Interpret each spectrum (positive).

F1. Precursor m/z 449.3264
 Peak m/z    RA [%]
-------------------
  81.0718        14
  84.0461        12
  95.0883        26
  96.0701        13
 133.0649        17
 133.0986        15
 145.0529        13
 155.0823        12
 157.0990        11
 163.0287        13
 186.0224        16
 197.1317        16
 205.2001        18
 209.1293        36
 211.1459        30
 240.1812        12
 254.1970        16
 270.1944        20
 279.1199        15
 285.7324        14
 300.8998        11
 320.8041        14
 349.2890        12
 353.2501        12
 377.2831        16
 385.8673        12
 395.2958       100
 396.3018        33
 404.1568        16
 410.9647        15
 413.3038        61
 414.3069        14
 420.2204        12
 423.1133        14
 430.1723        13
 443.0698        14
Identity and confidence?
Losses from the precursor: 3 H2O to 395.2958. Fragments with one fitting formula: 155.0823 C7H11N2O2+, 133.0649 C9H9O+. No formula scored well. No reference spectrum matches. Observed at 395 s.

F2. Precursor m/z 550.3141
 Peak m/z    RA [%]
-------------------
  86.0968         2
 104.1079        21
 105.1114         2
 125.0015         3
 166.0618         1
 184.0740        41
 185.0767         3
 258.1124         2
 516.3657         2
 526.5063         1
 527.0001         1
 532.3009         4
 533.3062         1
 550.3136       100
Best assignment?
Ion C26H49NO9P+, likely [M+H]+ of C26H48NO9P; structure open. Class: Glycerophospholipids. Observed at 395 s.
Annotated peaks: 550.3136 precursor; 184.0740 C5H15NO4P+; 104.1079 C5H14NO+; 86.0968 C5H12N+

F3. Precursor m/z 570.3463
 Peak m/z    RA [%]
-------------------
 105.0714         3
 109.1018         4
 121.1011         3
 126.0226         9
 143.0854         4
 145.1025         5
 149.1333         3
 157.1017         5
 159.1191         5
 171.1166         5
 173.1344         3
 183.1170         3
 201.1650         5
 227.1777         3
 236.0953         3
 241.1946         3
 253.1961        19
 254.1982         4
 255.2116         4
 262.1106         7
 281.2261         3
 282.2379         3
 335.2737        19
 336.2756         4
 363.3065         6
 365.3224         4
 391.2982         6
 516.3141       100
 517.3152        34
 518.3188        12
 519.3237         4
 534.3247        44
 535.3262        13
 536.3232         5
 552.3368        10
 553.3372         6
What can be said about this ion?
Ion C30H52NO7S+, likely [M+H]+ of C30H51NO7S; structure open. Class: Steroids and steroid derivatives. Observed at 398 s.
Annotated peaks: 552.3368 C30H50NO6S+ (loss of H2O); 516.3141 C27H48O7S+•; 365.3224 C27H41+; 363.3065 C27H39+; 255.2116 C19H27+; 253.1961 C19H25+; 201.1650 C15H21+; 171.1166 C13H15+; 157.1017 C12H13+; 145.1025 C11H13+; 143.0854 C11H11+; 126.0226 C2H8NO3S+; 109.1018 C8H13+

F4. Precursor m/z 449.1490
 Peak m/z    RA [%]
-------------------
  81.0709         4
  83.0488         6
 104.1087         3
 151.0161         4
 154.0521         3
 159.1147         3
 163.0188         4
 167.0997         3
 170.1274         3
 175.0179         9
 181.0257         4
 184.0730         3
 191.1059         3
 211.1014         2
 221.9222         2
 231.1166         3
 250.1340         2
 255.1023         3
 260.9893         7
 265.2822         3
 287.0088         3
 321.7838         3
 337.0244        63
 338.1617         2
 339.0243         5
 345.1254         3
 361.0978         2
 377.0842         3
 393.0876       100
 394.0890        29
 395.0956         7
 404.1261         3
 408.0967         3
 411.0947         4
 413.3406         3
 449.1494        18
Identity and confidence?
Tentatively CC(C)(C)c1ccc(OP2(=O)OCC3(COP(=O)(O)OC3)CO2)c(C(C)(C)C)c1 (C19H30O8P2, [M+H]+). Observed at 398 s.
Structure candidates for C19H30O8P2 [M+H]+, most likely first: CC(C)(C)c1ccc(OP2(=O)OCC3(COP(=O)(O)OC3)CO2)c(C(C)(C)C)c1: 51%; something else: 49%
Annotated peaks: 449.1494 precursor; 393.0876 C15H23O8P2+ (loss of C4H8); 337.0244 C11H15O8P2+ (loss of C8H16); 83.0488 C5H7O+

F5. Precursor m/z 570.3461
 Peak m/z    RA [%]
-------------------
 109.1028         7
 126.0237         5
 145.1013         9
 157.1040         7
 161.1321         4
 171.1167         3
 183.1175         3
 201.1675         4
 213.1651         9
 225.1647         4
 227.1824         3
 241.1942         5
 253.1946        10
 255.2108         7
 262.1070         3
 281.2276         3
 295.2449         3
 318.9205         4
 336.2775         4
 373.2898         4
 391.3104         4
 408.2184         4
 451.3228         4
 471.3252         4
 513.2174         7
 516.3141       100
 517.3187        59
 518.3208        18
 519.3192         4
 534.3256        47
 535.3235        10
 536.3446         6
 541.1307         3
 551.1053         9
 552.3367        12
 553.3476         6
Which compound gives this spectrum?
Ion C30H52NO7S+, likely [M+H]+ of C30H51NO7S; structure open. Observed at 399 s.
Annotated peaks: 552.3367 C30H50NO6S+ (loss of H2O); 534.3256 C30H48NO5S+ (loss of 2 H2O); 516.3141 C27H48O7S+•; 213.1651 C16H21+; 201.1675 C12H25S+; 145.1013 C11H13+

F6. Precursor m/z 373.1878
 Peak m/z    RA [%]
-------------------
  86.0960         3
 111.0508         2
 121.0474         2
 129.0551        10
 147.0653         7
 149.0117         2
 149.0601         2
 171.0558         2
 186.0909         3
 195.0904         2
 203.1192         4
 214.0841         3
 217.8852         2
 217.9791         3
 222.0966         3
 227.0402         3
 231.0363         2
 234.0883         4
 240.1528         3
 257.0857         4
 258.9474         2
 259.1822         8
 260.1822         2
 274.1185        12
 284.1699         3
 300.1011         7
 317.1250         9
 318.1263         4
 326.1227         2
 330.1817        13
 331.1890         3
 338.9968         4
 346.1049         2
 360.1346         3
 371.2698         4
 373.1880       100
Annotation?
Probably not a sample metabolite as such: calcium adduct ion, CaC15H31N3O5+. This scan alone may not settle the call. Observed at 400 s.

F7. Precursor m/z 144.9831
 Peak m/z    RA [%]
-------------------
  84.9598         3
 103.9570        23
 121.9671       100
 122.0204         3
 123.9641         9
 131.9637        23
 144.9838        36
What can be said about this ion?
Probably not a sample metabolite as such: chromium adduct ion, CrC2H7NO3+. This scan alone may not settle the call. Observed at 400 s.

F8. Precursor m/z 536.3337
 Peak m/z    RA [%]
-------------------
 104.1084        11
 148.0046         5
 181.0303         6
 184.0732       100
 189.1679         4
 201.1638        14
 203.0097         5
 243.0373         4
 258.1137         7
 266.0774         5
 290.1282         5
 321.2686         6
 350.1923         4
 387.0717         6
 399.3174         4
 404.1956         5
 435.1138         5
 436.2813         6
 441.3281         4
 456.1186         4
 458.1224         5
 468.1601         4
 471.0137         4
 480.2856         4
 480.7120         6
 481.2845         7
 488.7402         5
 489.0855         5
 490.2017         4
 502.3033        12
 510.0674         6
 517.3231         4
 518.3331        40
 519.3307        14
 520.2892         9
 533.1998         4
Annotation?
Tentatively the lipid PC 18:1 (C26H50NO8P, [M+H]+). Observed at 401 s.
Annotated peaks: 258.1137 C15H16NO3+; 201.1638 C15H21+; 184.0732 C5H15NO4P+; 104.1084 C5H14NO+

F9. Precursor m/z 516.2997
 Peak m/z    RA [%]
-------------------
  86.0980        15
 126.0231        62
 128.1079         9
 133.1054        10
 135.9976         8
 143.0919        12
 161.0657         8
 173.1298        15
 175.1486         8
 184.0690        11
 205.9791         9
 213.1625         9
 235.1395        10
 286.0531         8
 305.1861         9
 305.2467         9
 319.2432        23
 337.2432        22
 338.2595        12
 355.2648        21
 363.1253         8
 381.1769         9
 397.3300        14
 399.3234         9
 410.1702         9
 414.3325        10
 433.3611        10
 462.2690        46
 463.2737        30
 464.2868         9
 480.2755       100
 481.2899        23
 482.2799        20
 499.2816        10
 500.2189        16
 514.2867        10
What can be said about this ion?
Tentative composition C26H46NO7S+. Observed at 401 s.

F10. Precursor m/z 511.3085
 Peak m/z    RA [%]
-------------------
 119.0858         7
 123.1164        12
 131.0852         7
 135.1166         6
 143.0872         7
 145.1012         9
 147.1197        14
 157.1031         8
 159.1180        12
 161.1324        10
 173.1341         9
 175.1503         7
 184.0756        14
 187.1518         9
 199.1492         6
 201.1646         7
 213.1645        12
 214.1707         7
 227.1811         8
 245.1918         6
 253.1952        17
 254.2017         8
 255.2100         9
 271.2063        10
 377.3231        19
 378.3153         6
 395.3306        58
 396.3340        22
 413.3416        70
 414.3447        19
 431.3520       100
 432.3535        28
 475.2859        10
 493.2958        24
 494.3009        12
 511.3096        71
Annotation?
Tentative composition C28H47O6S+. This scan alone may not settle the call. Observed at 403 s.

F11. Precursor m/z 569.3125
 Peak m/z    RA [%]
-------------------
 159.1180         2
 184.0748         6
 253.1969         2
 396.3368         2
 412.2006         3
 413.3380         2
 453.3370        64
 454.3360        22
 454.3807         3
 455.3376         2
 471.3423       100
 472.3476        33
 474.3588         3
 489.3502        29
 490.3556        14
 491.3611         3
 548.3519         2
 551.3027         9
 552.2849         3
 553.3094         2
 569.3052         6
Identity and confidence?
Ion C28H50NaO8S+, likely [M+Na]+ of C28H50O8S; structure open. Observed at 404 s.

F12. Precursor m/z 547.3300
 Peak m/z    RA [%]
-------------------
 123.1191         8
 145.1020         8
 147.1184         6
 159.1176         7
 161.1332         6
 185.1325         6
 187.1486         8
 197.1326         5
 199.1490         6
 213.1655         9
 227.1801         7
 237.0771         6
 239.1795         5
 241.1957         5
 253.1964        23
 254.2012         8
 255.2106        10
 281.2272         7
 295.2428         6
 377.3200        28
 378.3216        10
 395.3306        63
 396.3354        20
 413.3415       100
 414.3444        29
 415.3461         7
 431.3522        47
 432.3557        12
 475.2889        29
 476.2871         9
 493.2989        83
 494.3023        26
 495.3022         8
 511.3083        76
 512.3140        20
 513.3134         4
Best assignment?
Ion C28H51O8S+, likely [M+H]+ of C28H50O8S; structure open. Observed at 404 s.

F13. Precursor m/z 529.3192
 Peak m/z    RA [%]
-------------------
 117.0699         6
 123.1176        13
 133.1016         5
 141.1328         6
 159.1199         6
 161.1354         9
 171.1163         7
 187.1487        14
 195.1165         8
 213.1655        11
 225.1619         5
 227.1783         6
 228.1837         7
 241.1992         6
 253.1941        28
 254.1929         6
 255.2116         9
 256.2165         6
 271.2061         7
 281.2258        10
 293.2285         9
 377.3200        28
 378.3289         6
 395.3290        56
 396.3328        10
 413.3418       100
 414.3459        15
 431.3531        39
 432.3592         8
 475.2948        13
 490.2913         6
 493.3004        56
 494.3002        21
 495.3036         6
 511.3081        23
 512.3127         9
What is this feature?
Composition C28H49O7S+; not identified further. Observed at 404 s.

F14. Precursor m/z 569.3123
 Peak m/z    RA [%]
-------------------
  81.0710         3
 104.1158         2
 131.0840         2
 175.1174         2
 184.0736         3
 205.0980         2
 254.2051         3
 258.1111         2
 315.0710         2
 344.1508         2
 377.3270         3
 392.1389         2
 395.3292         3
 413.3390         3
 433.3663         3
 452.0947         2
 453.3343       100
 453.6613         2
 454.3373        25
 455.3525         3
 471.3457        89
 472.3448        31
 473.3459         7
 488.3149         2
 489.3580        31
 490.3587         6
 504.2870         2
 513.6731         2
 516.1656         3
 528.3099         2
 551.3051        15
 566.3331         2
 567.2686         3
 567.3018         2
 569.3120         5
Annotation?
Ion C28H50NaO8S+, likely [M+Na]+ of C28H50O8S; structure open. Observed at 405 s.

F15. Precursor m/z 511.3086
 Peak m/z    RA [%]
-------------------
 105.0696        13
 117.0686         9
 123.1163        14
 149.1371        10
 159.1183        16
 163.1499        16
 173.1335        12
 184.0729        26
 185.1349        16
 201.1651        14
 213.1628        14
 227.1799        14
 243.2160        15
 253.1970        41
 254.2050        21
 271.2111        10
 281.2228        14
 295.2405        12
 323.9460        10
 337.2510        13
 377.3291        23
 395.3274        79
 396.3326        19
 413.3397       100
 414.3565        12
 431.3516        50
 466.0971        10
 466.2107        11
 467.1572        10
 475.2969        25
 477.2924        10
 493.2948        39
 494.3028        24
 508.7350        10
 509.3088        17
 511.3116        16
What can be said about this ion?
Tentative composition C28H47O6S+. Observed at 405 s.

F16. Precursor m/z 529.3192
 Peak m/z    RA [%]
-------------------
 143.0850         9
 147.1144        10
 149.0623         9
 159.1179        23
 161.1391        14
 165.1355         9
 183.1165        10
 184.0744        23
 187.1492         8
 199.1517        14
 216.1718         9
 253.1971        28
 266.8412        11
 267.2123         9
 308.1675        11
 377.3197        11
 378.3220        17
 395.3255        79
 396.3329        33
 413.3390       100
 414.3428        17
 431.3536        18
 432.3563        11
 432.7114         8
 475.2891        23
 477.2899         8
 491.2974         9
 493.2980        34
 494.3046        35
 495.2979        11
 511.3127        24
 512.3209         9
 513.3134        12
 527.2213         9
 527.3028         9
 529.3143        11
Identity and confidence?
Ion C28H49O7S+, likely [M+H]+ of C28H48O7S; structure open. Much of the strong signal is not assigned to this ion. Observed at 406 s.

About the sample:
Organism: Mus musculus
Instrument: maXis 4G
Run details: extract: methanol; dose: undiluted; setting: germ-free; material: portal vein blood plasma
Project: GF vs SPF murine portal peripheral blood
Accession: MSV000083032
